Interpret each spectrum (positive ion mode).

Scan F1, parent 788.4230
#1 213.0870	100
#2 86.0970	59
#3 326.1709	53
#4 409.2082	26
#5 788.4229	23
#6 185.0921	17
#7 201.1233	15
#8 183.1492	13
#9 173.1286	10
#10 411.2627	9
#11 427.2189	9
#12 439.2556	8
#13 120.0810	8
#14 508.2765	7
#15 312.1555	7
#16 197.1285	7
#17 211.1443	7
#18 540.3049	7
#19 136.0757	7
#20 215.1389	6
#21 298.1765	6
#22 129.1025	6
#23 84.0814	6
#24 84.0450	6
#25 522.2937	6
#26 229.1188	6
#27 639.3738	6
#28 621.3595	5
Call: Small ions: 173.1286 C8H17N2O2+, 136.0757 C8H10NO+, 86.0970 C5H12N+, 84.0814 C5H10N+, 84.0450 C4H6NO+. Retention 319 s.

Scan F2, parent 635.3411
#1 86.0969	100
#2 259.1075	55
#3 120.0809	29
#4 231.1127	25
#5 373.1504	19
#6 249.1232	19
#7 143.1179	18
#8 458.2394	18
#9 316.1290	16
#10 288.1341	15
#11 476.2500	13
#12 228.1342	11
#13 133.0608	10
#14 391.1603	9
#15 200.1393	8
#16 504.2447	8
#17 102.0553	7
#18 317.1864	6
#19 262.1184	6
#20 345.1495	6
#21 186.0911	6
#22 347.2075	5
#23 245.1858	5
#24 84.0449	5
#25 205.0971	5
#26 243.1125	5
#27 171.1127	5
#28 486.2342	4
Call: C30H47N6O9+; most likely C30H46N6O9 as [M+H]+. No structure assigned. Confidence 0.78. Retention 322 s.
Peaks:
- 84.0449 = C4H6NO+
- 86.0969 = C5H12N+
- 102.0553 = C4H8NO2+
- 133.0608 = C4H9N2O3+
- 143.1179 = C7H15N2O+
- 171.1127 = C8H15N2O2+
- 186.0911 = C12H12NO+
- 200.1393 = C9H18N3O2+
- 205.0971 = C11H13N2O2+
- 228.1342 = C10H18N3O3+
- 231.1127 = C13H15N2O2+
- 243.1125 = C14H15N2O2+
- 245.1858 = C12H25N2O3+
- 249.1232 = C13H17N2O3+
- 259.1075 = C14H15N2O3+
- 262.1184 = C13H16N3O3+
- 288.1341 = C15H18N3O3+
- 316.1290 = C16H18N3O4+
- 317.1864 = C18H25N2O3+
- 345.1495 = C23H21O3+
- 476.2500 = C23H34N5O6+
- 486.2342 = C24H32N5O6+
- 504.2447 = C24H34N5O7+

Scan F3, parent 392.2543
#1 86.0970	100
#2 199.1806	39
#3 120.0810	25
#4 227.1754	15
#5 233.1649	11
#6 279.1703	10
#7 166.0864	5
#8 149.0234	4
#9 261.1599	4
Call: [M+H]+ of C21H33N3O4; a weak lead is Leu-Ile-Phe, CCC(C)C(NC(=O)C(N)CC(C)C)C(=O)NC(Cc1ccccc1)C(=O)O or something close to it. Class: Polypeptides. Confidence 0.52. Retention 314 s.
Peaks:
- 86.0970 = C5H12N+
- 149.0234 = C8H5O3+
- 166.0864 = C9H12NO2+
- 199.1806 = C11H23N2O+
- 227.1754 = C12H23N2O2+
- 233.1649 = C14H21N2O+
- 279.1703 = C15H23N2O3+
Chance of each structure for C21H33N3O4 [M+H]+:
- Leu-Leu-Phe, CC(C)CC(N)C(=O)NC(CC(C)C)C(=O)NC(Cc1ccccc1)C(=O)O, p=0.14
- Ile-Leu-Phe, CCC(C)C(N)C(=O)NC(CC(C)C)C(=O)NC(Cc1ccccc1)C(=O)O, p=0.05
- Ile-Ile-Phe, CCC(C)C(N)C(=O)NC(C(=O)NC(Cc1ccccc1)C(=O)O)C(C)CC, p=0.04
- Leu-Ile-Phe, CCC(C)C(NC(=O)C(N)CC(C)C)C(=O)NC(Cc1ccccc1)C(=O)O, p=0.03
- other, p=0.74

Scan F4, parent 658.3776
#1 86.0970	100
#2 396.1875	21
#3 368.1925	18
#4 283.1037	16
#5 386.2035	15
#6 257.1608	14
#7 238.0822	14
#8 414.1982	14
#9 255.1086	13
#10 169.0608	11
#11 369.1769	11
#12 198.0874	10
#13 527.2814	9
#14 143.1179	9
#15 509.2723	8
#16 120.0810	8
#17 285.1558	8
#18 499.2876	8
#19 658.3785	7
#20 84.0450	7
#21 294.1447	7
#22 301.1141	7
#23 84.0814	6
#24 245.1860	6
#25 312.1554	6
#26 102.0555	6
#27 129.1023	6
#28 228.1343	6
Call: Small ions: 169.0608 C7H9N2O3+, 143.1179 C7H15N2O+, 102.0555 C4H8NO2+, 86.0970 C5H12N+, 84.0814 C5H10N+, 84.0450 C4H6NO+. Retention 316 s.

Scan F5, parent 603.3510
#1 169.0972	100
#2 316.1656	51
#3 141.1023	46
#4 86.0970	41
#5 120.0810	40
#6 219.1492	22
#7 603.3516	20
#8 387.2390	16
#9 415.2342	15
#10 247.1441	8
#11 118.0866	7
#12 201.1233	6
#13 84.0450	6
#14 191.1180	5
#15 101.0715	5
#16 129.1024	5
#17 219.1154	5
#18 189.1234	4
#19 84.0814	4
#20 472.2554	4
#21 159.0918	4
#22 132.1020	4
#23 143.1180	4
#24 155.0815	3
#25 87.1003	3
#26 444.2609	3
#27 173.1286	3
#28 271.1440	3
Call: Small ions: 169.0972 C8H13N2O2+, 141.1023 C7H13N2O+, 118.0866 C5H12NO2+, 101.0715 C4H9N2O+, 86.0970 C5H12N+, 84.0450 C4H6NO+. Retention 317 s.

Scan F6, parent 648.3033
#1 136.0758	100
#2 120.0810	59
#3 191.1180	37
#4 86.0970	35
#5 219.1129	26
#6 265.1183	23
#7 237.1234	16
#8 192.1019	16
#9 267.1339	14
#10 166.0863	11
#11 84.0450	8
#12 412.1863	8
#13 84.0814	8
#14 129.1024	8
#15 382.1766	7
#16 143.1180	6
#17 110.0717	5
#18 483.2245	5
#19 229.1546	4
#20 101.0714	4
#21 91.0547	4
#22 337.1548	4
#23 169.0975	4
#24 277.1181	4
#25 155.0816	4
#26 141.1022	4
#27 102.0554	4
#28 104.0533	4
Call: Small ions: 143.1180 C7H15N2O+, 136.0758 C8H10NO+, 110.0717 C5H8N3+, 86.0970 C5H12N+, 84.0814 C5H10N+, 84.0450 C4H6NO+. Retention 323 s.

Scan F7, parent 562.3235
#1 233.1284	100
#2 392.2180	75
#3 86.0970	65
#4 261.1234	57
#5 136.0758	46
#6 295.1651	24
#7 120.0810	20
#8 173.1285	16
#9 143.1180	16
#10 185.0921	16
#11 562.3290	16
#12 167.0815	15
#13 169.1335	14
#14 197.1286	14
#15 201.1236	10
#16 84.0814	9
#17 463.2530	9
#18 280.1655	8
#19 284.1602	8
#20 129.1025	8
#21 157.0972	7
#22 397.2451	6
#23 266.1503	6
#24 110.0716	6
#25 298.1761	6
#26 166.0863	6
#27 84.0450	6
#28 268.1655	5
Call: Best ion formula, uncertain: C28H44N5O7+. Another ion of the same compound would help confirm this. Confidence 0.53. Retention 321 s.
Peaks:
- 84.0450 = C4H6NO+
- 84.0814 = C5H10N+
- 86.0970 = C5H12N+
- 110.0716 = C5H8N3+
- 136.0758 = C8H10NO+
- 143.1180 = C7H15N2O+
- 157.0972 = C7H13N2O2+
- 166.0863 = C9H12NO2+
- 167.0815 = C8H11N2O2+
- 169.1335 = C9H17N2O+
- 173.1285 = C8H17N2O2+
- 185.0921 = C8H13N2O3+
- 197.1286 = C10H17N2O2+
- 201.1236 = C9H17N2O3+
- 233.1284 = C13H17N2O2+
- 261.1234 = C14H17N2O3+
- 266.1503 = C13H20N3O3+
- 268.1655 = C13H22N3O3+
- 280.1655 = C14H22N3O3+
- 284.1602 = C13H22N3O4+
- 295.1651 = C15H23N2O4+
- 298.1761 = C14H24N3O4+
- 392.2180 = C20H30N3O5+
- 397.2451 = C19H33N4O5+
- 562.3290 = precursor

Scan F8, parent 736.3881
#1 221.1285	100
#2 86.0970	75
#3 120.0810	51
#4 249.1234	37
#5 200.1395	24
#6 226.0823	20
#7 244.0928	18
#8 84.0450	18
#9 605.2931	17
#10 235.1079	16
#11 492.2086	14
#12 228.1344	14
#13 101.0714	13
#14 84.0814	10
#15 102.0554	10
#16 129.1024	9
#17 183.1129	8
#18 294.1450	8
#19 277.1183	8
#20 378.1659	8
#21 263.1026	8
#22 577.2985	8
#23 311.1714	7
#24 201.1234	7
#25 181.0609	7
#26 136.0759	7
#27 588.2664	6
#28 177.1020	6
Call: Small ions: 136.0759 C8H10NO+, 102.0554 C4H8NO2+, 101.0714 C4H9N2O+, 86.0970 C5H12N+, 84.0814 C5H10N+, 84.0450 C4H6NO+. Retention 311 s.

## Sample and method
Organism listed for the study: Lingulodinium
Instrument: Q Exactive
This injection: setting: coastal pier, red tide bloom; method: positive mode; material: seawater dissolved organic matter (PPL extracted)
Data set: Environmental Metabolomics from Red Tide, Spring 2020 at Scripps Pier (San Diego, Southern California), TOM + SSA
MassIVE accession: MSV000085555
